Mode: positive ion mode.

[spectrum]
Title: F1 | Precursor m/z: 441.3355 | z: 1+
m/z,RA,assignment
423.3238,1000,C29H43O2+ (loss of H2O)
87.0441,908,C4H7O2+
123.1168,465,C9H15+
95.0857,457,C7H11+
109.1014,433,C8H13+
57.0704,413,C4H9+
424.3266,379,
59.0496,239,C3H7O+
405.3155,224,C29H41O+ (loss of 2 H2O)
93.0702,206,C7H9+
ID: Ion formula C29H45O3+; adduct and structure open. A better scan would help confirm this. It comes off at 333 s.

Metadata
Sample origin: Homo sapiens
MS platform: Q Exactive
Material: arm skin swab
Time: day 7
Method: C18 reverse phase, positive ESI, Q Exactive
Extract: ethanol-water (9:1)
Repository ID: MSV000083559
